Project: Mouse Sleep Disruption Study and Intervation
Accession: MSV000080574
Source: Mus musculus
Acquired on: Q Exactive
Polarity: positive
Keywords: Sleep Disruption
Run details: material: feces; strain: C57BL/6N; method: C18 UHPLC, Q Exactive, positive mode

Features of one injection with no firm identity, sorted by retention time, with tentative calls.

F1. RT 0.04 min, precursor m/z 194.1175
58.0656: 18% = C3H8N+ / 107.0491: 4% = C7H7O+ (loss of C4H9NO) / 135.0439: 54% = C8H7O2+ (loss of C3H9N) / 136.0471: 5% / 141.9702: 3% / 145.0285: 5% / 170.9733: 4% / 171.0375: 3% / 177.0546: 9% / 194.1174: 100% = precursor
Annotation: Likely formula C11H15NO2 ([M+H]+, ion C11H16NO2+). This scan alone may not settle the call. (p = 0.77).
Chance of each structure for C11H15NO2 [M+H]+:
Butyl 4-aminobenzoate, CCCCOC(=O)c1ccc(N)cc1 (0.08)
CNC(C)Cc1cccc(C(=O)O)c1 (in silico) (0.05)
4-[2-(methylamino)propyl]benzoic acid, CNC(C)Cc1ccc(C(=O)O)cc1 (0.03)
something else (0.84)

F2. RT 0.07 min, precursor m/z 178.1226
55.9348: 4% / 58.0656: 18% = C3H8N+ dimethyliminium / 91.0541: 10% = C7H7+ (loss of C4H9NO) / 119.0490: 45% = C8H7O+ from *CC(=O)c1ccccc1 / 120.0524: 4% / 128.9506: 15% / 135.9453: 7% / 146.9612: 10% / 153.9557: 4% / 178.1225: 100% = precursor
Annotation: [M]+ of C11H16NO, probably trimethyl(phenacyl)azanium, C[N+](C)(C)CC(=O)c1ccccc1. (p = 0.75).
Chance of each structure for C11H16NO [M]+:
trimethyl(phenacyl)azanium, C[N+](C)(C)CC(=O)c1ccccc1 (0.75)
something else (0.25)

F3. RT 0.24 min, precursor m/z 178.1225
58.0656: 19% = C3H8N+ / 70.0654: 16% = C4H8N+ / 72.0810: 11% = C4H10N+ / 73.0287: 14% / 84.0808: 33% = C5H10N+ (loss of C6H6O) / 91.0541: 11% = C7H7+ (loss of C4H9NO) / 119.0490: 49% = C8H7O+ (loss of C3H9N) / 131.0188: 21% / 143.0188: 11% / 178.1225: 100% = precursor
Annotation: Likely formula C11H15NO ([M+H]+, ion C11H16NO+). (p = 0.89)

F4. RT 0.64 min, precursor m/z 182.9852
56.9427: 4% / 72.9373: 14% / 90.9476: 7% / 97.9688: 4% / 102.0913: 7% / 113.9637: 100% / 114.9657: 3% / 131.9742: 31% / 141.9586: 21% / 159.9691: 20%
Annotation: Reads as inorganic or metal-containing ion. (p = 0.80)

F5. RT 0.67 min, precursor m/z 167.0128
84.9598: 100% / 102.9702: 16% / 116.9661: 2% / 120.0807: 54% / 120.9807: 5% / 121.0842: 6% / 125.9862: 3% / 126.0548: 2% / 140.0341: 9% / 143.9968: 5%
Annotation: Reads as calcium adduct ion (CaC5H7N2O2+). (p = 0.86)

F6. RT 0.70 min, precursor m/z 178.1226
55.9349: 4% / 58.0656: 18% = C3H8N+ / 75.0265: 10% / 91.0542: 11% = C7H7+ (loss of C4H9NO) / 119.0491: 46% = C8H7O+ (loss of C3H9N) / 120.0523: 4% / 128.9507: 12% / 135.9453: 4% / 146.9612: 6% / 178.1226: 100% = precursor
Annotation: Tentatively trimethyl(phenacyl)azanium, C[N+](C)(C)CC(=O)c1ccccc1 or a related isomer (C11H16NO, [M]+). (p = 0.51).
Chance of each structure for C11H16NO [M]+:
trimethyl(phenacyl)azanium, C[N+](C)(C)CC(=O)c1ccccc1 (0.43)
something else (0.57)

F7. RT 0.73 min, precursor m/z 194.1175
58.0656: 14% = C3H8N+ / 70.0655: 7% = C4H8N+ / 86.0966: 6% = C5H12N+ / 120.0444: 24% = C7H6NO+ (loss of C4H10O) / 125.0708: 8% / 135.0439: 43% = C8H7O2+ (loss of C3H9N) / 145.0284: 12% / 148.1120: 32% = C10H14N+ (loss of CH2O2) / 177.0544: 21% / 194.1174: 100% = precursor
Annotation: Likely formula C11H15NO2 ([M+H]+, ion C11H16NO2+). (p = 0.87)

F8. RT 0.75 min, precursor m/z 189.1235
72.0811: 12% = C4H10N+ / 86.0965: 39% = C5H12N+ / 118.0648: 3% / 128.0493: 5% / 129.0545: 4% / 129.1022: 12% = C6H13N2O+ (loss of C2H4O2) / 132.1019: 33% = C6H14NO2+ (loss of C2H3NO) / 143.1179: 17% = C7H15N2O+ (loss of CH2O2) / 146.0600: 100% / 162.0550: 13%
Annotation: Likely formula C8H16N2O3 ([M+H]+, ion C8H17N2O3+). Likely class: Carboxylic acids and derivatives. (p = 1.00).
Chance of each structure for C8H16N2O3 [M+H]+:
Gly-Leu, CC(C)CC(NC(=O)CN)C(=O)O (0.21)
Gly-Ile, CCC(C)C(NC(=O)CN)C(=O)O (0.10)
something else (0.69)

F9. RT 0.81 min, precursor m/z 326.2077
70.0654: 100% = C4H8N+ / 72.0810: 16% = C4H10N+ / 84.0810: 23% = C5H10N+ / 86.0967: 30% = C5H12N+ / 110.0710: 12% = C5H8N3+ / 116.0708: 24% = C5H10NO2+ / 120.0804: 13% = C8H10N+ / 183.1491: 28% = C10H19N2O+ / 211.1440: 20% = C11H19N2O2+ / 213.1233: 68% = C10H17N2O3+
Annotation: Tentatively Ile-Pro-Pro, CCC(C)C(N)C(=O)N1CCCC1C(=O)N1CCCC1C(=O)O or a related isomer (C16H27N3O4, [M+H]+). Likely class: Polypeptides. (p = 0.55).
Chance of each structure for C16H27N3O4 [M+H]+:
Ile-Pro-Pro, CCC(C)C(N)C(=O)N1CCCC1C(=O)N1CCCC1C(=O)O (0.55)
Leu-Pro-Pro, CC(C)CC(N)C(=O)N1CCCC1C(=O)N1CCCC1C(=O)O (0.13)
something else (0.32)

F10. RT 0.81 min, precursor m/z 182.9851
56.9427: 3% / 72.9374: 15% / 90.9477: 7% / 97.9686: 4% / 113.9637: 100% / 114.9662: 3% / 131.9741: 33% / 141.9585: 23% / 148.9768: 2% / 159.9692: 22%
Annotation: Reads as inorganic or metal-containing ion. (p = 0.80)

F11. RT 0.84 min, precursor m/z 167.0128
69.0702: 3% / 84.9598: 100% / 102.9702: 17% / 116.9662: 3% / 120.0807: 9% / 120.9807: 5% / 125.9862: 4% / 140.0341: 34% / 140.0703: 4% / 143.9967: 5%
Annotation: Reads as calcium adduct ion (CaC5H7N2O2+). (p = 0.86)

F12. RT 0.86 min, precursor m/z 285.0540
70.0654: 9% = C4H8N+ / 72.0811: 4% / 116.0706: 8% = C5H10NO2+ / 126.0912: 10% / 146.0602: 23% = C9H8NO+ / 159.0914: 5% = C10H11N2+ tryptophan immonium / 173.0917: 4% / 188.0706: 100% = C11H10NO2+ from *C(Cc1c[nH]c2ccccc12)C(=O)O / 189.0742: 12% / 205.0972: 19% = C11H13N2O2+ from *NC(Cc1c[nH]c2ccccc12)C(=O)O
Annotation: [M+H]+ of C11H12N2O5S, probably 3-(1H-indol-3-yl)-2-(sulfoamino)propanoic acid, O=C(O)C(Cc1c[nH]c2ccccc12)NS(=O)(=O)O. (p = 0.74).
Chance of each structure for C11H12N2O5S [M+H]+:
3-(1H-indol-3-yl)-2-(sulfoamino)propanoic acid, O=C(O)C(Cc1c[nH]c2ccccc12)NS(=O)(=O)O (0.74)
something else (0.26)

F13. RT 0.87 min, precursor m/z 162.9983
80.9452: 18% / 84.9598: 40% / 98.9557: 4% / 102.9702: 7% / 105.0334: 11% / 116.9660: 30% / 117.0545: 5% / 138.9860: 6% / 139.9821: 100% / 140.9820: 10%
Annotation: Reads as inorganic or metal-containing ion. This scan alone may not settle the call. (p = 0.78)

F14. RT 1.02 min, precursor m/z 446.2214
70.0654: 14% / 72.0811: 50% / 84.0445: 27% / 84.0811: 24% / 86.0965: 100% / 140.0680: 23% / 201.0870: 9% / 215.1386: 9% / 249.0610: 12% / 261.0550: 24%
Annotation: Small ions: 86.0965 C5H12N+, 84.0811 C5H10N+, 84.0445 C4H6NO+, 72.0811 C4H10N+, 70.0654 C4H8N+. Often a marker: 86.0965 (leucine or isoleucine immonium), 84.0811 (lysine or pipecolate immonium), 84.0445 (glutamate or glutamine fragment); isomers are possible.

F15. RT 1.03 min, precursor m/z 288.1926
70.0653: 8% = C4H8N+ / 72.0810: 70% = C4H10N+ / 86.0965: 10% = C5H12N+ / 90.9765: 9% / 105.0698: 24% = C8H9+ / 143.1178: 100% = C7H15N2O+ / 171.1127: 38% = C8H15N2O2+ / 217.0650: 8% / 261.0541: 64% / 279.0649: 17%
Annotation: Tentatively Ala-Val-Val, CC(N)C(=O)NC(C(=O)NC(C(=O)O)C(C)C)C(C)C or a related isomer (C13H25N3O4, [M+H]+). (p = 0.58).
Chance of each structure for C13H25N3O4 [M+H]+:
Ala-Val-Val, CC(N)C(=O)NC(C(=O)NC(C(=O)O)C(C)C)C(C)C (0.58)
something else (0.42)

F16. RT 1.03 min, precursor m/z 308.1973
70.0654: 17% = C4H8N+ / 72.0811: 18% = C4H10N+ / 84.0444: 9% = C4H6NO+ / 84.0808: 18% = C5H10N+ / 86.0964: 35% = C5H12N+ / 129.1017: 13% = C6H13N2O+ / 137.1071: 14% = C8H13N2+ / 266.1855: 9% = C14H24N3O2+ (loss of C2H2O) / 272.1479: 9% / 308.1956: 100% = precursor
Annotation: Likely formula C16H25N3O3 ([M+H]+, ion C16H26N3O3+). Likely class: Carboxylic acids and derivatives. (p = 0.77)

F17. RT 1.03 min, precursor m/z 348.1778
72.0809: 51% = C4H10N+ / 74.0603: 78% = C3H8NO+ / 84.0444: 40% = C4H6NO+ / 86.0350: 97% / 86.0966: 82% = C5H12N+ / 132.1019: 60% = C6H14NO2+ / 154.0495: 30% = C7H8NO3+ / 171.0764: 55% = C7H11N2O3+ / 189.0872: 100% = C7H13N2O4+ / 217.0821: 97% = C8H13N2O5+
Annotation: Likely formula C14H25N3O7 ([M+H]+, ion C14H26N3O7+). This scan alone may not settle the call. (p = 0.88).
Chance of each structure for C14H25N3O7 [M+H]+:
Asp-Thr-Leu, CC(C)CC(NC(=O)C(NC(=O)C(N)CC(=O)O)C(C)O)C(=O)O (0.08)
Asp-Thr-Ile, CCC(C)C(NC(=O)C(NC(=O)C(N)CC(=O)O)C(C)O)C(=O)O (0.07)
something else (0.85)

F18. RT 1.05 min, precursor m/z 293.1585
70.0654: 72% = C4H8N+ / 72.0810: 37% = C4H10N+ / 84.0444: 10% = C4H6NO+ / 84.0809: 23% = C5H10N+ / 86.0964: 40% = C5H12N+ / 112.0868: 32% = C5H10N3+ / 114.0665: 9% = C4H8N3O+ / 120.0808: 100% = C8H10N+ / 166.0858: 9% = C9H12NO2+ / 177.1025: 73% = C10H13N2O+
Annotation: Ion formula probably C14H21N4O3+. This ion alone may not settle the call. (p = 0.56)

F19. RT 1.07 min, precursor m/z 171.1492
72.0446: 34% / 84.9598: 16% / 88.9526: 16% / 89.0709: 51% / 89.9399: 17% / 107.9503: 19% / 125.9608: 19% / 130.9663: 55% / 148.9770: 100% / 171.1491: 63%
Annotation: Ion formula probably C9H19N2O+. Some main peaks are unassigned, so the spectrum may be mixed.

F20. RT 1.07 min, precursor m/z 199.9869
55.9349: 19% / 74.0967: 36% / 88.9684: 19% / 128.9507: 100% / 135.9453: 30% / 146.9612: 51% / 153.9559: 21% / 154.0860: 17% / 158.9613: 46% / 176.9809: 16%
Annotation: Reads as iron adduct ion (FeC5H8N2O3+). (p = 0.95)

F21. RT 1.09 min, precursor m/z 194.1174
58.0656: 18% = C3H8N+ / 70.0654: 3% = C4H8N+ / 89.0597: 7% / 135.0439: 46% = C8H7O2+ (loss of C3H9N) / 136.0475: 6% / 145.0283: 11% / 153.0546: 3% / 170.9731: 4% / 177.0546: 18% / 194.1175: 100% = precursor
Annotation: Ion formula probably C11H16NO2+. (p = 0.79).
Chance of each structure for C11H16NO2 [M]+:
(4-carboxyphenyl)methyl-trimethylazanium, C[N+](C)(C)Cc1ccc(C(=O)O)cc1 (0.16)
something else (0.84)

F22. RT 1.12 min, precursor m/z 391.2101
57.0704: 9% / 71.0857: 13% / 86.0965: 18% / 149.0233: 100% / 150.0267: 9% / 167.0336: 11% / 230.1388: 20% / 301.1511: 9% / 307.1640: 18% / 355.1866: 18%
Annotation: Small ions: 86.0965 C5H12N+, 71.0857 C5H11+, 57.0704 C4H9+. Often a marker: 86.0965 (leucine or isoleucine immonium); isomers are possible.

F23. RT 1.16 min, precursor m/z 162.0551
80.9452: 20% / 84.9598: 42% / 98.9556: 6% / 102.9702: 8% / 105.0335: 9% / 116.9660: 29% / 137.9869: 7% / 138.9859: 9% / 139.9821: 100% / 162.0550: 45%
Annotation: Ion formula C9H8NO2+; adduct and structure open. May be an in-source fragment. Some main peaks are unassigned, so the spectrum may be mixed.

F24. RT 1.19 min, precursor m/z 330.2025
70.0655: 100% = C4H8N+ / 72.0811: 54% = C4H10N+ / 84.0808: 14% = C5H10N+ / 86.0966: 57% = C5H12N+ / 116.0707: 23% = C5H10NO2+ / 171.1128: 14% = C8H15N2O2+ / 214.1181: 15% = C9H16N3O3+ / 217.1181: 50% = C9H17N2O4+ / 229.1543: 33% = C11H21N2O3+ / 330.2024: 19% = precursor
Annotation: Likely formula C15H27N3O5 ([M+H]+, ion C15H28N3O5+). (p = 0.83)

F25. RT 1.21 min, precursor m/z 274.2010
72.0811: 19% = C4H10N+ / 84.0809: 9% = C5H10N+ / 84.9599: 8% / 86.0963: 15% = C5H12N+ / 129.1018: 13% / 215.0524: 8% / 232.9282: 24% / 250.9391: 9% / 256.1902: 19% = C14H26NO3+ (loss of H2O) / 274.2008: 100% = precursor
Annotation: Likely formula C14H27NO4 ([M+H]+, ion C14H28NO4+). (p = 0.85)

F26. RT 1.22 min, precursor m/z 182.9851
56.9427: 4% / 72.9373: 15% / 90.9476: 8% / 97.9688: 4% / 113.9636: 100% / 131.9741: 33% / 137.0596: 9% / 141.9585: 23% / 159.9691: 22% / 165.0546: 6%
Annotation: Reads as inorganic or metal-containing ion. (p = 0.80)

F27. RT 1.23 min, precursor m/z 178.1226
55.9349: 2% / 58.0656: 17% = C3H8N+ / 59.0734: 2% / 91.0542: 10% = C7H7+ (loss of C4H9NO) / 119.0491: 44% = C8H7O+ (loss of C3H9N) / 120.0524: 4% / 128.9507: 8% / 135.9454: 3% / 146.9613: 4% / 178.1226: 100% = precursor
Annotation: Tentatively trimethyl(phenacyl)azanium, C[N+](C)(C)CC(=O)c1ccccc1 or a related isomer (C11H16NO, [M]+). (p = 0.51).
Chance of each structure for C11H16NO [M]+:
trimethyl(phenacyl)azanium, C[N+](C)(C)CC(=O)c1ccccc1 (0.44)
something else (0.56)

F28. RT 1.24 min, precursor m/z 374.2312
70.0655: 7% = C4H8N+ / 72.0810: 12% = C4H10N+ / 84.0808: 6% = C5H10N+ / 86.0965: 100% = C5H12N+ / 87.0998: 7% / 148.0603: 5% = C5H10NO4+ / 199.1801: 39% = C11H23N2O+ / 200.1829: 5% / 227.1754: 14% = C12H23N2O2+ / 261.1440: 7% = C11H21N2O5+
Annotation: Tentatively Ile-Ile-Glu, CCC(C)C(N)C(=O)NC(C(=O)NC(CCC(=O)O)C(=O)O)C(C)CC or a related isomer (C17H31N3O6, [M+H]+). (p = 0.51).
Chance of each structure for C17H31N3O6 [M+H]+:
Ile-Ile-Glu, CCC(C)C(N)C(=O)NC(C(=O)NC(CCC(=O)O)C(=O)O)C(C)CC (0.16)
Leu-Leu-Glu, CC(C)CC(N)C(=O)NC(CC(C)C)C(=O)NC(CCC(=O)O)C(=O)O (0.10)
Ile-Leu-Glu, CCC(C)C(N)C(=O)NC(CC(C)C)C(=O)NC(CCC(=O)O)C(=O)O (0.07)
Leu-Ile-Glu, CCC(C)C(NC(=O)C(N)CC(C)C)C(=O)NC(CCC(=O)O)C(=O)O (0.05)
something else (0.62)

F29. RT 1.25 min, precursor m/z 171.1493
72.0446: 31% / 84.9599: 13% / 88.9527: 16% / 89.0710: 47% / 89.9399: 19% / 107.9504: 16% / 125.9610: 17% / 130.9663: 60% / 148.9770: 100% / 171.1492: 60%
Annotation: Ion formula probably C9H19N2O+. Some main peaks are unassigned, so the spectrum may be mixed.

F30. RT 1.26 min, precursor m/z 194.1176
58.0656: 16% = C3H8N+ / 89.0597: 7% / 107.0490: 3% = C7H7O+ (loss of C4H9NO) / 135.0439: 49% = C8H7O2+ (loss of C3H9N) / 136.0477: 4% / 138.0660: 3% / 145.0282: 10% / 149.0595: 3% = C9H9O2+ (loss of C2H7N) / 177.0544: 20% / 194.1174: 100% = precursor
Annotation: Ion formula probably C11H16NO2+. (p = 0.79).
Chance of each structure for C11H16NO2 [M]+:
(4-carboxyphenyl)methyl-trimethylazanium, C[N+](C)(C)Cc1ccc(C(=O)O)cc1 (0.16)
something else (0.84)

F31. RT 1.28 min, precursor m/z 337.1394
70.0654: 43% = C4H8N+ / 72.0812: 45% = C4H10N+ / 84.0808: 23% = C5H10N+ / 86.0966: 59% = C5H12N+ / 110.0713: 22% / 130.0652: 100% = C9H8N+ / 143.0814: 34% = C6H11N2O2+ / 146.0598: 36% = C9H8NO+ / 188.0708: 60% = C11H10NO2+ / 229.0970: 87% = C13H13N2O2+
Annotation: Ion formula probably C16H21N2O6+. (p = 0.59)

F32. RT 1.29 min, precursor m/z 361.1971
74.0601: 20% = C3H8NO+ / 86.0964: 33% = C5H12N+ / 116.0707: 26% = C5H10NO2+ / 164.1070: 30% = C10H14NO+ / 200.1277: 100% = C10H18NO3+ / 203.1021: 46% = C8H15N2O4+ / 231.0970: 40% = C9H15N2O5+ / 307.1642: 64% = C16H23N2O4+ (loss of 3 H2O) / 325.1750: 41% = C16H25N2O5+ (loss of 2 H2O) / 343.1863: 23% = C16H27N2O6+ (loss of H2O)
Annotation: Ion formula probably C16H29N2O7+. (p = 0.54)

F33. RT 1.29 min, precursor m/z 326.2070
70.0654: 100% = C4H8N+ / 72.0810: 12% = C4H10N+ / 84.0809: 16% = C5H10N+ / 86.0965: 28% = C5H12N+ / 116.0705: 19% = C5H10NO2+ / 129.1021: 10% = C6H13N2O+ / 183.1491: 21% = C10H19N2O+ / 211.1440: 24% = C11H19N2O2+ / 213.1234: 55% = C10H17N2O3+ / 214.1259: 9%
Annotation: Tentatively Ile-Pro-Pro, CCC(C)C(N)C(=O)N1CCCC1C(=O)N1CCCC1C(=O)O or a related isomer (C16H27N3O4, [M+H]+). (p = 0.56).
Chance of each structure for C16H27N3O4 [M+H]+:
Ile-Pro-Pro, CCC(C)C(N)C(=O)N1CCCC1C(=O)N1CCCC1C(=O)O (0.56)
Leu-Pro-Pro, CC(C)CC(N)C(=O)N1CCCC1C(=O)N1CCCC1C(=O)O (0.13)
something else (0.31)

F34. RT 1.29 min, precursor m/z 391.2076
71.0858: 16% = C5H11+ / 86.0965: 21% = C5H12N+ / 116.0706: 17% = C5H10NO2+ / 132.1015: 11% = C6H14NO2+ / 149.0233: 100% = C8H5O3+ / 167.0338: 11% = C8H7O4+ / 230.0421: 32% = C9H10O7+• / 230.1388: 25% = C11H20NO4+ / 307.1643: 33% = C16H23N2O4+ (loss of CH8O4) / 355.1857: 35% = C17H27N2O6+ (loss of 2 H2O)
Annotation: Likely formula C17H30N2O8 ([M+H]+, ion C17H31N2O8+). This scan alone may not settle the call. (p = 0.84).
Chance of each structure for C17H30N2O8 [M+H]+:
CC(C)CC(NCC(=O)C(O)C(O)C(O)CO)C(=O)N1CCCC1C(=O)O (in silico) (0.12)
something else (0.88)
